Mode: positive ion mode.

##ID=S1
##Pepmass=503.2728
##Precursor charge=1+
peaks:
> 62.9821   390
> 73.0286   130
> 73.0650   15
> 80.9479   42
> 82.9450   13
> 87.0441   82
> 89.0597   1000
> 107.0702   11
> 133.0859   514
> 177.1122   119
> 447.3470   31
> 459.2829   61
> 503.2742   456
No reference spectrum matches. Formula: undetermined. Low-mass fragments fit 89.0597 C4H9O2+, 87.0441 C4H7O2+, 73.0286 C3H5O2+. Often a marker: 89.0597 (polyethylene glycol unit); isomers are possible. RT 5.6 min.

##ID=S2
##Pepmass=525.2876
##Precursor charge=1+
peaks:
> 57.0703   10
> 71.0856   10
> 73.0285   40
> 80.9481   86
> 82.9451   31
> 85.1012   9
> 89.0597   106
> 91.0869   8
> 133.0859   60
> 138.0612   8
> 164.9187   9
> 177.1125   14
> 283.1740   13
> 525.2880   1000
[M+Na]+ of C22H46O12; a weak lead is undecaethylene glycol, OCCOCCOCCOCCOCCOCCOCCOCCOCCOCCOCCO or something close to it. Estimated probability 0.65. RT 5.7 min.
Peaks: 525.2880 = C22H46NaO12+ precursor; 283.1740 = C12H27O7+; 177.1125 = C8H17O4+; 89.0597 = C4H9O2+; 85.1012 = C6H13+; 73.0285 = C3H5O2+; 71.0856 = C5H11+; 57.0703 = C4H9+
Possible structures for C22H46O12 [M+Na]+ (probability): undecaethylene glycol, OCCOCCOCCOCCOCCOCCOCCOCCOCCOCCOCCO 48%; other 52%

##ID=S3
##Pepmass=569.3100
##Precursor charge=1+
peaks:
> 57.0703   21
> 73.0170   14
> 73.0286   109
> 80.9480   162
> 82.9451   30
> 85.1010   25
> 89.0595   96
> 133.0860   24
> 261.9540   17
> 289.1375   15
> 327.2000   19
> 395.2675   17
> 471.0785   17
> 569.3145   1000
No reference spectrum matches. Formula: undetermined. Low-mass fragments fit 89.0595 C4H9O2+, 85.1010 C6H13+, 73.0286 C3H5O2+, 57.0703 C4H9+. Often a marker: 89.0595 (polyethylene glycol unit); isomers are possible. RT 5.7 min.

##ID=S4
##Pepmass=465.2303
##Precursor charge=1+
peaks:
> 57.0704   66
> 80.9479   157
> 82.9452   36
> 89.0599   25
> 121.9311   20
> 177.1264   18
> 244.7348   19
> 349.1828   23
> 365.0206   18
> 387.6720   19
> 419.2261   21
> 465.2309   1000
The ion is C19H38NaO11+. Another ion of the same compound would help confirm this. RT 5.6 min.

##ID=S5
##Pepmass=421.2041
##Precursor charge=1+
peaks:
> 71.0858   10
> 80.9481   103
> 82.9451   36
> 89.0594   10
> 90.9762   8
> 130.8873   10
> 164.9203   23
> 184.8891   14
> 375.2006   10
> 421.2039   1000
Tentative composition C17H34NaO10+. Another ion of the same compound would help confirm this. RT 5.7 min.

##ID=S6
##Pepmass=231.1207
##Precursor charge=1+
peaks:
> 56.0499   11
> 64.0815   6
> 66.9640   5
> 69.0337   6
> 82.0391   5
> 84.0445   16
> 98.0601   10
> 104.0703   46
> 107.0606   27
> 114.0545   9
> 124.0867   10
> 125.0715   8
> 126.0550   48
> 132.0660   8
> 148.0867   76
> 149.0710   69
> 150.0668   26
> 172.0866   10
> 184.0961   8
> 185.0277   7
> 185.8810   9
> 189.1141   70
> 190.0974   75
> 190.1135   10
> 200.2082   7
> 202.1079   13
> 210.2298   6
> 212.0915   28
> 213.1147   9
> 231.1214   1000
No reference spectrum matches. Formula: undetermined. Low-mass fragments fit 148.0867 C8H10N3+, 125.0715 C6H9N2O+, 124.0867 C6H10N3+, 107.0606 C6H7N2+, 98.0601 C5H8NO+, 84.0445 C4H6NO+, 56.0499 C3H6N+. Often a marker: 84.0445 (glutamate or glutamine fragment); isomers are possible. RT 5.6 min.

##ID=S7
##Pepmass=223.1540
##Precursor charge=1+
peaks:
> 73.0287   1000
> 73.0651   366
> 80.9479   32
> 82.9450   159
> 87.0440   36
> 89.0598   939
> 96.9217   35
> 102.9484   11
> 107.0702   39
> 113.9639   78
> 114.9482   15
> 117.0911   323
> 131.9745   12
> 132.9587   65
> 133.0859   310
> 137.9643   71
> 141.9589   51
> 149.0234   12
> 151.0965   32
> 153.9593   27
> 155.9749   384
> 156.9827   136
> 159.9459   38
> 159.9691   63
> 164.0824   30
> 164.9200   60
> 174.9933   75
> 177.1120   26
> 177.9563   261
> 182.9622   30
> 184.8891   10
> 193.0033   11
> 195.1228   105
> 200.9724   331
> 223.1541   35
[M+H]+ of C10H22O5; best candidate, uncertain: 3,6,9,12-Tetraoxatetradecan-1-ol, CCOCCOCCOCCOCCO. A better scan would help confirm this. Estimated probability 0.65. RT 5.9 min.
Peaks: 223.1541 = C10H23O5+ precursor; 195.1228 = C8H19O5+ loss of C2H4; 117.0911 = C6H13O2+; 89.0598 = C4H9O2+; 73.0651 = C4H9O+; 73.0287 = C3H5O2+
Possible structures for C10H22O5 [M+H]+ (probability): 3,6,9,12-Tetraoxatetradecan-1-ol, CCOCCOCCOCCOCCO 65%; other 35%

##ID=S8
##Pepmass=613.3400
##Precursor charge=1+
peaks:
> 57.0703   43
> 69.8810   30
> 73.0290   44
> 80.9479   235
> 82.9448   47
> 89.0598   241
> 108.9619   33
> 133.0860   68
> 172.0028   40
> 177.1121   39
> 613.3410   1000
[M+Na]+ of C26H54O14, probably HO-PEG13-OH, OCCOCCOCCOCCOCCOCCOCCOCCOCCOCCOCCOCCOCCO. Another ion of the same compound would help confirm this. Estimated probability 0.79. RT 5.8 min.
Peaks: 613.3410 = C26H54NaO14+ precursor; 177.1121 = C8H17O4+ (*CCOCCOCCOCCO); 89.0598 = C4H9O2+ (*CCOCCO); 73.0290 = C3H5O2+; 57.0703 = C4H9+

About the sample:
Source given for the study: environmental samples
Instrument: Q Exactive
Preparation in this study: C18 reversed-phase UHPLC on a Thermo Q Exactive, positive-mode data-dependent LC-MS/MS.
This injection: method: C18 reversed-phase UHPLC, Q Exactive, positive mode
Data set: EMP 500 Metabolomics
